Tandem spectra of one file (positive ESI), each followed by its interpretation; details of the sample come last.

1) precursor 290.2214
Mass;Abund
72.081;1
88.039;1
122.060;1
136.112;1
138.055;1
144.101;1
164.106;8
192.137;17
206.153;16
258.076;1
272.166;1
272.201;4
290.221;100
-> Candidate ion formulas, none certain: C17H28N3O+ (61% of fragment height). Top candidate: [M+H]+ of C17H27N3O. If C17H28N3O+: assigned ions: 206.153 C13H20NO+, 192.137 C12H18NO+, 164.106 C10H14NO+, 136.112 C9H14N+, 122.060 C7H8NO+, 72.081 C4H10N+. Retention time: 352 s.

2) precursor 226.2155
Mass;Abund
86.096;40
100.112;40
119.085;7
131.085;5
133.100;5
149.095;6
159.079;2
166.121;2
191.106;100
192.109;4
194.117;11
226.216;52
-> Ion formula probably C14H28NO+. This spectrum alone may not be enough to confirm it. Retention time: 352 s.

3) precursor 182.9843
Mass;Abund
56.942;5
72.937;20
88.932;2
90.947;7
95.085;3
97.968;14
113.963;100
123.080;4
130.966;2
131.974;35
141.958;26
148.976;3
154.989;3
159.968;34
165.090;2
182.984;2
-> Likely inorganic or metal-containing ion. Retention time: 353 s.

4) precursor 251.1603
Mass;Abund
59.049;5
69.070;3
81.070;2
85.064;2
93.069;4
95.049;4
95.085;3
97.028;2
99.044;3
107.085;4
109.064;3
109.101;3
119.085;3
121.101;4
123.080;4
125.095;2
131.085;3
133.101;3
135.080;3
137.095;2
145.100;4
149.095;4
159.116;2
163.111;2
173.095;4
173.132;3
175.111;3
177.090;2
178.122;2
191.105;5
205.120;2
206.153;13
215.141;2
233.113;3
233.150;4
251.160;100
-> Mass differences fit H2O to 233.150. By mass alone: 125.095 C8H13O+, 109.101 C8H13+, 99.044 C5H7O2+, 95.085 C7H11+, 85.064 C5H9O+, 81.070 C6H9+, 69.070 C5H9+, 59.049 C3H7O+. Retention time: 360 s.

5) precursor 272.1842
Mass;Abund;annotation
69.070;4;
71.049;4;
72.080;18;
81.069;3;
84.959;28;
85.064;2;
86.096;50;
95.085;4;
97.064;3;
100.111;3;
102.970;3;
107.085;3;
109.101;12;C8H13+ (loss of C6H13NO4)
113.059;3;
125.096;3;
127.111;3;
133.100;3;
137.095;4;
153.090;22;C9H13O2+ (loss of C5H13NO2)
154.122;12;C9H16NO+ (loss of C5H10O3)
174.899;17;
186.148;40;C10H20NO2+ (loss of C4H6O2)
192.910;25;
195.101;100;C11H15O3+ (loss of C3H11NO)
202.894;4;
210.920;9;
219.136;3;
220.904;13;
227.126;8;C12H19O4+ (loss of C2H7N)
237.146;4;C14H21O3+ (loss of H2O + NH3)
238.915;8;
248.899;27;
254.162;3;
255.121;4;
255.157;4;
266.910;16;
-> Ion formula probably C14H26NO4+. Retention time: 364 s.

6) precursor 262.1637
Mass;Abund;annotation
93.069;4;C7H9+ (loss of C5H15NO5)
107.085;3;
109.064;22;C7H9O+ (loss of C5H15NO4)
111.080;8;C7H11O+ (loss of C5H13NO4)
125.095;5;C8H13O+ (loss of C4H11NO4)
127.075;6;C7H11O2+ (loss of C5H13NO3)
135.080;3;
139.075;2;
153.090;12;C9H13O2+ (loss of C3H11NO3)
155.069;100;
163.074;11;C10H11O2+ (loss of C2H13NO3)
167.106;14;C10H15O2+ (loss of C2H9NO3)
171.101;10;C9H15O3+ (loss of C3H9NO2)
181.085;2;
195.101;15;C11H15O3+ (loss of CH9NO2)
213.111;60;C11H17O4+ (loss of CH7NO)
227.126;6;C12H19O4+ (loss of H2O + NH3)
244.131;2;
-> Ion C12H24NO5+, likely [M+NH4]+ of C12H20O5; structure open. Retention time: 365 s.

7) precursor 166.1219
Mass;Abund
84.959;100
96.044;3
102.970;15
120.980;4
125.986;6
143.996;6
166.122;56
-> Ion formula probably C10H16NO+. Much of the strong signal is not assigned to this ion. Retention time: 367 s.

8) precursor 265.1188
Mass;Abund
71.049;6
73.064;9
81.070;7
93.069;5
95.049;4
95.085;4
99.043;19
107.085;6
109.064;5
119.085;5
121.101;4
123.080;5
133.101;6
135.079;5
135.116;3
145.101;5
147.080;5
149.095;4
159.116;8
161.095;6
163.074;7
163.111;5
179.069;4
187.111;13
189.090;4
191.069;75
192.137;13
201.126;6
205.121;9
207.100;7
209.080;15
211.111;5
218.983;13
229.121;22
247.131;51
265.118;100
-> Ion formula C13H22KO3+; adduct and structure open. This ion alone may not settle the call. Retention time: 370 s.

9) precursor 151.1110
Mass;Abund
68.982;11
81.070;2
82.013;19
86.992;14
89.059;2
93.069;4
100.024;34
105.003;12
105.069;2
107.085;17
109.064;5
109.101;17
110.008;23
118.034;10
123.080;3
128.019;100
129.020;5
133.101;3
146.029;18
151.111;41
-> Ion formula C10H15O+; adduct and structure open. Much of the strong signal is not assigned to this ion. Retention time: 371 s.

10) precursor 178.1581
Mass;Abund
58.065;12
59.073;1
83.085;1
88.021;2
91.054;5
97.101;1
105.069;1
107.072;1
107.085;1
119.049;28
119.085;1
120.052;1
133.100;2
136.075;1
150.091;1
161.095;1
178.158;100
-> Ion formula probably C12H20N+. Retention time: 371 s.

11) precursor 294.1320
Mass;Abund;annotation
55.018;4;C3H3O+
87.044;11;C4H7O2+ (piece *CCC(=O)OC)
115.038;100;C5H7O3+ (piece *C(=O)CCC(=O)OC)
120.080;60;C8H10N+ phenylalanine immonium
121.064;6;C8H9O+ (loss of C7H11NO4)
131.048;3;
137.045;4;
163.074;4;C10H11O2+ (piece *C(Cc1ccccc1)C(=O)OC)
180.101;14;C10H14NO2+ (piece *NC(Cc1ccccc1)C(=O)OC)
184.075;2;
202.085;40;C12H12NO2+ (loss of C3H8O3)
230.080;9;C13H12NO3+ (loss of C2H8O2)
234.111;23;C13H16NO3+ (loss of C2H4O2)
250.179;3;
262.106;19;C14H16NO4+ (loss of CH4O)
262.142;2;
262.178;6;
276.159;2;
276.195;4;
294.133;4;precursor
-> [M+H]+ of C15H19NO5, probably COC(=O)CCC(=O)NC(Cc1ccccc1)C(=O)OC. Likely class: Carboxylic acids and derivatives. Retention time: 372 s.
Structure candidates for C15H19NO5 [M+H]+, most likely first: COC(=O)CCC(=O)NC(Cc1ccccc1)C(=O)OC: 0.74; other: 0.26

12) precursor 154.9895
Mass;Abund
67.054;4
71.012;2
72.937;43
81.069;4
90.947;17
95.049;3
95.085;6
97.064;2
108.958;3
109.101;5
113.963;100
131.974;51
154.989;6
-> Likely inorganic or metal-containing ion. Retention time: 374 s.

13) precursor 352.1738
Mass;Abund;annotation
99.044;3;
164.070;21;C9H10NO2+ (loss of C9H16O4)
192.065;36;C10H10NO3+ (loss of C8H16O3)
221.116;2;
224.091;3;
246.111;4;
257.093;3;
260.127;16;C15H18NO3+ (loss of C3H8O3)
288.122;100;C16H18NO4+ (loss of C2H8O2)
292.154;5;C16H22NO4+ (loss of C2H4O2)
317.113;2;
320.148;93;C17H22NO5+ (loss of CH4O)
352.174;24;precursor
-> Ion C18H26NO6+, likely [M+H]+ of C18H25NO6; structure open. Retention time: 376 s.

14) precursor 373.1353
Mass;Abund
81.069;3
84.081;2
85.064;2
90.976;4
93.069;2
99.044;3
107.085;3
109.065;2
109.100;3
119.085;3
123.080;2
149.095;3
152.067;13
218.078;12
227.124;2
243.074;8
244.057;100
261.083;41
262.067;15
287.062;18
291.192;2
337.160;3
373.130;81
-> Candidate ion formulas, none certain: C12H26N2O9P+ (83% of fragment height). Retention time: 379 s.

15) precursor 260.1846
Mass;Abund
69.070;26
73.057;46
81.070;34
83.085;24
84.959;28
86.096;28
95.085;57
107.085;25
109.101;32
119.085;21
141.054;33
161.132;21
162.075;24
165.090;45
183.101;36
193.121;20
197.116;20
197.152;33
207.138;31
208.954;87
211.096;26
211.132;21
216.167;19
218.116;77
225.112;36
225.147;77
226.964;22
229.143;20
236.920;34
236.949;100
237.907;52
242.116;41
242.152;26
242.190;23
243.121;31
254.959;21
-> Ion formula C13H26NO4+; adduct and structure open. A better scan would help confirm this. Retention time: 379 s.

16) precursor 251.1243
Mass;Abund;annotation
59.049;4;C3H7O+ (loss of C9H13NaO3)
69.033;2;C4H5O+ (loss of C8H15NaO3)
71.049;2;C4H7O+ (loss of C8H13NaO3)
81.070;2;C6H9+ (loss of C6H11NaO4)
83.085;3;C6H11+ (loss of C6H9NaO4)
85.064;2;C5H9O+ (loss of C7H11NaO3)
93.069;2;C7H9+ (loss of C5H11NaO4)
95.049;2;C6H7O+ (loss of C6H13NaO3)
95.085;2;C7H11+ (loss of C5H9NaO4)
99.044;9;C5H7O2+ (loss of C7H13NaO2)
107.085;3;C8H11+ (loss of C4H9NaO4)
109.064;3;C7H9O+ (loss of C5H11NaO3)
109.101;3;C8H13+ (loss of C4H7NaO4)
111.005;2;C3H4NaO3+ (loss of C9H16O)
111.080;2;C7H11O+ (loss of C5H9NaO3)
119.085;2;C9H11+ (loss of C3H9NaO4)
121.100;2;C9H13+ (loss of C3H7NaO4)
123.080;4;C8H11O+ (loss of C4H9NaO3)
125.023;4;C6H5O3+ (loss of C6H15NaO)
125.095;2;C8H13O+ (loss of C4H7NaO3)
133.101;2;C10H13+ (loss of C2H7NaO4)
135.080;2;C9H11O+ (loss of C3H9NaO3)
145.100;2;C11H13+ (loss of CH7NaO4)
147.116;2;C11H15+ (loss of CH5NaO4)
149.095;2;C10H13O+ (loss of C2H7NaO3)
151.111;2;C10H15O+ (loss of C2H5NaO3)
163.110;2;C11H15O+ (loss of CH5NaO3)
167.070;2;C9H11O3+ (loss of C3H9NaO)
175.111;3;C12H15O+ (loss of H5NaO3)
191.105;2;C12H15O2+ (loss of H5NaO2)
191.142;2;
193.085;6;
209.116;8;C12H17O3+ (loss of H3NaO)
215.142;2;
233.151;4;
251.124;100;precursor
-> Ion C12H20NaO4+, likely [M+Na]+ of C12H20O4; structure open. This ion alone may not settle the call. Retention time: 381 s.

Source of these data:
Listed for the study as a whole: environmental samples, Synechococcus
Acquired on: Q Exactive Plus
Preparation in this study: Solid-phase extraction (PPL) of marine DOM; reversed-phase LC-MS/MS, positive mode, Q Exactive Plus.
Sample metadata: material: algal extract; method: positive mode MS2, Q Exactive Plus
Data set: DOM Inter-Laboratory-LCMS-2021-Lab030
